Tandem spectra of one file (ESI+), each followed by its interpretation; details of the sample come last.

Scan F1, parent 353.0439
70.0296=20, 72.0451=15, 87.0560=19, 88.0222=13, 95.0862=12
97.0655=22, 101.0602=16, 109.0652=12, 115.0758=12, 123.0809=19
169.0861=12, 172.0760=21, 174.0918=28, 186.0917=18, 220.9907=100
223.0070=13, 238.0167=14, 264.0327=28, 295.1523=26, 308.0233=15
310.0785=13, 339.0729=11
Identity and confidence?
Mass differences fit CH3NO to 308.0233. Fragments with one fitting formula: 123.0809 C8H11O+, 115.0758 C6H11O2+, 109.0652 C7H9O+, 101.0602 C5H9O2+, 97.0655 C6H9O+, 95.0862 C7H11+, 87.0560 C3H7N2O+, 72.0451 C3H6NO+, 70.0296 C3H4NO+. Tentative formulas, best first: C14H13N2O7S+ (80% of fragment height). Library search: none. RT 551 s.

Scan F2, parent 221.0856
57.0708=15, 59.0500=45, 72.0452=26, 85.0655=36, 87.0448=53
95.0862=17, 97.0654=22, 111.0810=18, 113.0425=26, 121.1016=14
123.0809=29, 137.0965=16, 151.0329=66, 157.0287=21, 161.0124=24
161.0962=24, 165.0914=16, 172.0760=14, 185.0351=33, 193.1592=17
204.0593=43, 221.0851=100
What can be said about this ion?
Mass differences fit NH3 to 204.0593. Fragments with one fitting formula: 111.0810 C7H11O+, 97.0654 C6H9O+, 95.0862 C7H11+, 87.0448 C4H7O2+, 85.0655 C5H9O+, 59.0500 C3H7O+, 57.0708 C4H9+. No formula scored well. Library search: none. RT 551 s.

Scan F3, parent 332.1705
95.0861=43 C7H11+, 97.0655=100 C6H9O+, 99.0446=50 C5H7O2+, 101.0604=57 C5H9O2+, 109.0655=31 C7H9O+
109.1019=36 C8H13+, 111.0447=27 C6H7O2+, 111.0809=42 C7H11O+, 113.0602=50 C6H9O2+, 115.0758=33 C6H11O2+
121.1018=34 C9H13+, 123.0809=89 C8H11O+, 137.0964=38 C9H13O+, 139.0757=48 C8H11O2+, 141.0914=44 C8H13O2+
151.0753=28 C9H11O2+, 153.0916=42 C9H13O2+, 169.0863=59 C9H13O3+, 171.1022=37, 209.1178=34 C12H17O3+
251.1282=33 C14H19O4+ (loss of CH7NO3), 297.1331=34
What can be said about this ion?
Ion C15H26NO7+, likely [M+NH4]+ of C15H22O7; structure open. RT 552 s.

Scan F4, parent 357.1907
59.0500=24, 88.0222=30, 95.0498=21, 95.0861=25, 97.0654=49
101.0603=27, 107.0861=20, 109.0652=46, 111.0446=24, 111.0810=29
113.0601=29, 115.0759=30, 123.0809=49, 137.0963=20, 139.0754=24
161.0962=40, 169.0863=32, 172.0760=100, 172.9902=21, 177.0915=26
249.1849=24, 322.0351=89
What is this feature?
Fragments with one fitting formula: 123.0809 C8H11O+, 115.0759 C6H11O2+, 113.0601 C6H9O2+, 111.0810 C7H11O+, 111.0446 C6H7O2+, 109.0652 C7H9O+, 107.0861 C8H11+, 101.0603 C5H9O2+, 97.0654 C6H9O+, 95.0861 C7H11+, 95.0498 C6H7O+, 59.0500 C3H7O+. No formula scored well. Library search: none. RT 552 s.

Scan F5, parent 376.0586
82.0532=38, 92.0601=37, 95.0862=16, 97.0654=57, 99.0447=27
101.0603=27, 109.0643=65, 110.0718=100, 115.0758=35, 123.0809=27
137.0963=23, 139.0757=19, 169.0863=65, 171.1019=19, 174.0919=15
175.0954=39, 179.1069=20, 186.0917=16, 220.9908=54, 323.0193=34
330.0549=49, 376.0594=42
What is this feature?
Mass differences fit CH2O2 to 330.0549. Fragments with one fitting formula: 123.0809 C8H11O+, 115.0758 C6H11O2+, 110.0718 C5H8N3+, 101.0603 C5H9O2+, 99.0447 C5H7O2+, 97.0654 C6H9O+, 95.0862 C7H11+. Commonly read as 110.0718 (histidine immonium), though other structures fit. No formula scored well. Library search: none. RT 552 s.

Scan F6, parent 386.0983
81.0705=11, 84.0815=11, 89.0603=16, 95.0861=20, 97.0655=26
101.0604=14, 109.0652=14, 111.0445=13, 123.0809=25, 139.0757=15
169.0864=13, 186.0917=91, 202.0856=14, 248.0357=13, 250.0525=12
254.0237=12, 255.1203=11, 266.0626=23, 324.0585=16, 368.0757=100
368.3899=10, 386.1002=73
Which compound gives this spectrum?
Fragments with one fitting formula: 123.0809 C8H11O+, 111.0445 C6H7O2+, 109.0652 C7H9O+, 101.0604 C5H9O2+, 97.0655 C6H9O+, 95.0861 C7H11+, 89.0603 C4H9O2+, 84.0815 C5H10N+, 81.0705 C6H9+. Commonly read as 89.0603 (polyethylene glycol unit), though other structures fit. No formula scored well. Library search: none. RT 552 s.

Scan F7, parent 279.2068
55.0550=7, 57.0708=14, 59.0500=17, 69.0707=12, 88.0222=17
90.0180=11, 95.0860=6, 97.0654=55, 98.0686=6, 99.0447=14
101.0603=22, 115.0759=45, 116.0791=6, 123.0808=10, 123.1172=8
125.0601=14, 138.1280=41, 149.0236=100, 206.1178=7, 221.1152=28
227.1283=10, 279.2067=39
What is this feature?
Fragments with one fitting formula: 138.1280 C9H16N+, 123.1172 C9H15+, 123.0808 C8H11O+, 115.0759 C6H11O2+, 101.0603 C5H9O2+, 99.0447 C5H7O2+, 97.0654 C6H9O+, 95.0860 C7H11+, 69.0707 C5H9+, 59.0500 C3H7O+, 57.0708 C4H9+, 55.0550 C4H7+. No formula scored well. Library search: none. RT 552 s.

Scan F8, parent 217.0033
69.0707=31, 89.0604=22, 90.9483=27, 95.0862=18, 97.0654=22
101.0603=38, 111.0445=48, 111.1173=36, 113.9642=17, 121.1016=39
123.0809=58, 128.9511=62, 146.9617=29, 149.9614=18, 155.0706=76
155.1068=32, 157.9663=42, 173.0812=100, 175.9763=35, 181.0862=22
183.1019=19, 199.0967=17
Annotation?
No formula scored well. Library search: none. RT 553 s.

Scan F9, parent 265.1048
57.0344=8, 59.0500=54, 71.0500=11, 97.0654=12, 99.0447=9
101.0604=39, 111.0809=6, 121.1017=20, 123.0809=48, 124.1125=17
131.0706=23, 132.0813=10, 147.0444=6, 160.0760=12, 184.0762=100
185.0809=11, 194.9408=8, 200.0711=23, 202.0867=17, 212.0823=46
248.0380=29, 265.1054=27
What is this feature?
Fragments with one fitting formula: 132.0813 C9H10N+, 123.0809 C8H11O+, 121.1017 C9H13+, 111.0809 C7H11O+, 101.0604 C5H9O2+, 99.0447 C5H7O2+, 97.0654 C6H9O+, 71.0500 C4H7O+, 59.0500 C3H7O+, 57.0344 C3H5O+. No formula scored well. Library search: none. RT 553 s.

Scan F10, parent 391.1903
57.0708=13 C4H9+, 63.0004=6, 64.9975=17, 71.0863=16 C5H11+, 89.0604=27
97.0655=4 C6H9O+, 107.0264=5, 109.0234=18, 110.0718=12, 115.0759=3
123.0809=4 C8H11O+, 133.0863=9, 149.0237=100 C8H5O3+, 150.0271=4, 153.0490=7
157.0761=6, 167.0343=8 C8H7O4+, 169.0863=6 C9H13O3+, 170.0978=3, 171.1036=4
174.0914=3, 261.0696=15
Which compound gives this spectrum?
Ion C25H27O4+, likely [M+H]+ of C25H26O4; structure open. RT 553 s.

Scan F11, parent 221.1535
57.0708=23 C4H9+, 59.0500=75 C3H7O+, 72.0452=40, 85.0655=51 C5H9O+, 87.0447=89 C4H7O2+
95.0862=23 C7H11+, 97.0654=37 C6H9O+, 111.0810=26 C7H11O+, 113.0425=34, 113.0601=29 C6H9O2+
121.1016=23 C9H13+, 123.0809=44 C8H11O+ (loss of C6H10O), 137.0965=23 C9H13O+ (loss of C5H8O), 151.0328=100, 157.0286=34
161.0964=43 C11H13O+ (loss of C3H8O), 165.0913=21 C10H13O2+ (loss of C4H8), 175.9768=25, 185.0350=61, 193.1590=29 C13H21O+ (loss of CO)
204.0594=62, 221.1515=23
Identity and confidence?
Ion formula probably C14H21O2+. RT 553 s.
Possible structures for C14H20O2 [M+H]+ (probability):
3,5-Di-tert-butyl-o-benzoquinone, CC(C)(C)C1=CC(=O)C(=O)C(C(C)(C)C)=C1 (15%)
other (85%)

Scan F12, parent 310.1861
59.0500=53 C3H7O+, 88.0222=11, 95.0864=14 C7H11+, 97.0655=23 C6H9O+, 99.0448=10 C5H7O2+
101.0236=17 C4H5O3+, 101.0602=12 C5H9O2+, 109.0655=11 C7H9O+, 109.1016=10 C8H13+, 111.0811=10 C7H11O+
113.0604=12 C6H9O2+, 115.0760=13 C6H11O2+, 117.0914=26 C6H13O2+, 123.0425=14, 123.0809=41 C8H11O+
139.0758=17 C8H11O2+, 159.0656=100 C7H11O4+, 163.0738=14, 169.0473=11, 181.0844=11
236.0746=19, 251.1262=14
What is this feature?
Ion formula probably C13H28NO7+. This ion alone may not settle the call. RT 553 s.

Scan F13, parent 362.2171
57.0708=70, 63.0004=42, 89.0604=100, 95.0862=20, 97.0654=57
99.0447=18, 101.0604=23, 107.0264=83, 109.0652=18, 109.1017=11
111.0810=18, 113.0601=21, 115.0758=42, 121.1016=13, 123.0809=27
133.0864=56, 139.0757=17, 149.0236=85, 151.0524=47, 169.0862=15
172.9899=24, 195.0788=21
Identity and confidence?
Fragments with one fitting formula: 133.0864 C6H13O3+, 123.0809 C8H11O+, 121.1016 C9H13+, 115.0758 C6H11O2+, 113.0601 C6H9O2+, 111.0810 C7H11O+, 109.1017 C8H13+, 109.0652 C7H9O+, 101.0604 C5H9O2+, 99.0447 C5H7O2+, 97.0654 C6H9O+, 95.0862 C7H11+, 89.0604 C4H9O2+, 57.0708 C4H9+. Commonly read as 133.0864 (polyethylene glycol unit), 89.0604 (polyethylene glycol unit), though other structures fit. No formula scored well. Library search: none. RT 554 s.

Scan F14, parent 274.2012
97.0655=42 C6H9O+, 99.0446=15 C5H7O2+, 101.0603=38 C5H9O2+, 109.0654=21 C7H9O+, 109.1018=13 C8H13+
111.0810=12 C7H11O+, 113.0602=12 C6H9O2+, 115.0759=11 C6H11O2+, 121.1016=23 C9H13+, 123.0809=100 C8H11O+
129.0550=16 C6H9O3+, 137.0965=20 C9H13O+, 139.0757=35 C8H11O2+, 141.0913=14 C8H13O2+, 169.0863=17
179.1070=30 C11H15O2+ (loss of C3H13NO2), 181.0864=32, 181.1223=12 C11H17O2+ (loss of C3H11NO2), 193.1230=13 C12H17O2+ (loss of C2H11NO2), 199.0969=30
221.1181=18, 239.1284=22
Identity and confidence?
Ion C14H28NO4+, likely [M+NH4]+ of C14H24O4; structure open. RT 554 s.

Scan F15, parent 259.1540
82.0532=15, 97.0654=44 C6H9O+, 99.0446=27 C5H7O2+, 107.0861=16 C8H11+, 109.0649=18 C7H9O+
109.1016=14 C8H13+, 111.0447=15 C6H7O2+, 113.0603=19 C6H9O2+, 115.0759=18 C6H11O2+, 121.1019=19 C9H13+
123.0809=31 C8H11O+, 137.0966=21 C9H13O+, 139.0756=41 C8H11O2+, 153.0913=21 C9H13O2+, 163.1121=17 C11H15O+ (loss of C2H8O4)
165.0912=18 C10H13O2+ (loss of C3H10O3), 167.0706=100, 179.1070=49 C11H15O2+ (loss of C2H8O3), 185.0812=86 C9H13O4+ (loss of C4H10O), 187.1125=18 C13H15O+ (loss of H8O4)
207.1021=47 C12H15O3+ (loss of CH8O2), 225.1125=40 C12H17O4+ (loss of CH6O)
What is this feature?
Ion formula probably C13H23O5+. The call may need more than this one scan. RT 554 s.

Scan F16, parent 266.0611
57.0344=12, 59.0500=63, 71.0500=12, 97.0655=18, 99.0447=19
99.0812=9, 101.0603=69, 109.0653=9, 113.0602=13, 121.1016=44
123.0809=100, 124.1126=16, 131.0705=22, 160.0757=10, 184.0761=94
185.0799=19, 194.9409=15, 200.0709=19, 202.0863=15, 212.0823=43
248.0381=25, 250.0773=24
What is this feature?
Fragments with one fitting formula: 123.0809 C8H11O+, 113.0602 C6H9O2+, 109.0653 C7H9O+, 99.0447 C5H7O2+, 97.0655 C6H9O+, 71.0500 C4H7O+, 59.0500 C3H7O+, 57.0344 C3H5O+. No formula scored well. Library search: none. RT 554 s.

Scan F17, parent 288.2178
88.0222=90, 95.0498=18 C6H7O+, 95.0863=23 C7H11+, 97.0654=100 C6H9O+, 99.0446=23 C5H7O2+
101.0603=30 C5H9O2+, 111.0810=21 C7H11O+, 113.0602=56 C6H9O2+, 115.0758=22 C6H11O2+, 123.0809=35 C8H11O+
131.0707=16 C6H11O3+, 136.1279=32, 137.0966=18 C9H13O+, 139.0755=16 C8H11O2+, 153.0910=13 C9H13O2+
169.1225=16 C10H17O2+, 194.9410=21, 195.1021=13, 199.1334=30 C11H19O3+ (loss of C4H11NO), 235.1332=13
253.1074=15, 273.0039=33
Annotation?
Ion formula probably C15H30NO4+. RT 554 s.

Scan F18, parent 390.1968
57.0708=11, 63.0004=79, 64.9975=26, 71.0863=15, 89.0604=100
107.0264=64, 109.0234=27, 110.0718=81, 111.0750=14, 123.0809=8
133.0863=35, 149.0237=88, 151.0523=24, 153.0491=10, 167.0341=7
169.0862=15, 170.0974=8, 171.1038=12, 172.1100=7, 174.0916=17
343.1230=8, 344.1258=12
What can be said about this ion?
Fragments with one fitting formula: 123.0809 C8H11O+, 110.0718 C5H8N3+, 89.0604 C4H9O2+, 71.0863 C5H11+, 57.0708 C4H9+. Commonly read as 110.0718 (histidine immonium), 89.0604 (polyethylene glycol unit), though other structures fit. No formula scored well. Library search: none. RT 554 s.

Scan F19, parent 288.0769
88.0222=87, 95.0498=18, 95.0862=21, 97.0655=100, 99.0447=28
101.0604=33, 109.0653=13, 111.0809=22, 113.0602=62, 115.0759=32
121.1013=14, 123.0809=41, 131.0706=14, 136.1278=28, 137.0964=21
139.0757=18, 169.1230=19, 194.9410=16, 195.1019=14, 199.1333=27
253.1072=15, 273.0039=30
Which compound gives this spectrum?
Fragments with one fitting formula: 123.0809 C8H11O+, 115.0759 C6H11O2+, 113.0602 C6H9O2+, 111.0809 C7H11O+, 109.0653 C7H9O+, 101.0604 C5H9O2+, 99.0447 C5H7O2+, 97.0655 C6H9O+, 95.0862 C7H11+, 95.0498 C6H7O+. No formula scored well. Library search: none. RT 555 s.

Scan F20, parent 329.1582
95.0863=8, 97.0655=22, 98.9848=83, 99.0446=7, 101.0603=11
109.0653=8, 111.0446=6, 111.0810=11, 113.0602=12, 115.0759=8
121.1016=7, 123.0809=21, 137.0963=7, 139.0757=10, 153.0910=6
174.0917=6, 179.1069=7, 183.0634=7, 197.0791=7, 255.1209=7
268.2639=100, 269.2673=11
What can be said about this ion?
Ion formula probably C16H25O7+. The call may need more than this one scan. Much of the strong signal is not assigned to this ion. RT 555 s.

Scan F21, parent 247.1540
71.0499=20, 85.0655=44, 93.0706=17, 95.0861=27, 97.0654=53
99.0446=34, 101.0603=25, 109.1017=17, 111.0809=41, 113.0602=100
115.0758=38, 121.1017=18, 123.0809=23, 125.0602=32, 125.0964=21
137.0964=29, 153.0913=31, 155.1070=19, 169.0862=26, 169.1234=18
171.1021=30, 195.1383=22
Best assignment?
Tentative formulas, best first: C12H23O5+ (100% of fragment height). If right, neutral C12H22O5, [M+H]+. Assuming C12H23O5+: fragment formulas: 169.1234 C10H17O2+, 169.0862 C9H13O3+, 155.1070 C9H15O2+, 153.0913 C9H13O2+, 137.0964 C9H13O+, 125.0964 C8H13O+, 125.0602 C7H9O2+, 123.0809 C8H11O+, 121.1017 C9H13+, 115.0758 C6H11O2+, 113.0602 C6H9O2+, 111.0809 C7H11O+, 109.1017 C8H13+, 101.0603 C5H9O2+, 99.0446 C5H7O2+, 97.0654 C6H9O+, 95.0861 C7H11+, 93.0706 C7H9+, 85.0655 C5H9O+, 71.0499 C4H7O+. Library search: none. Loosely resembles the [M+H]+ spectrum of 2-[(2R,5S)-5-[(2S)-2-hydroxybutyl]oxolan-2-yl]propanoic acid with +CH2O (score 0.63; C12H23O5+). RT 555 s.

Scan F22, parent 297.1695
88.0223=47, 90.0180=32, 95.0862=17 C7H11+, 97.0654=35 C6H9O+, 109.0654=30 C7H9O+
111.0446=94 C6H7O2+, 111.0811=18 C7H11O+, 113.0602=18 C6H9O2+, 123.0810=40 C8H11O+, 139.0758=23 C8H11O2+
151.0758=31 C9H11O2+, 153.0549=17 C8H9O3+, 153.0913=23 C9H13O2+, 173.0963=19, 176.9739=26
179.1072=16 C11H15O2+, 191.1070=25 C12H15O2+, 209.1176=100 C12H17O3+ (loss of C4H8O2), 219.1028=17 C13H15O3+ (loss of C3H10O2), 233.1175=17 C14H17O3+ (loss of C2H8O2)
251.1280=33 C14H19O4+ (loss of C2H6O), 261.1126=41
Identity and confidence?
Ion formula probably C16H25O5+. RT 555 s.

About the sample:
Source given for the study: environmental samples
Method: amino acid targeted analysis
Material: fracking fluid
Dataset: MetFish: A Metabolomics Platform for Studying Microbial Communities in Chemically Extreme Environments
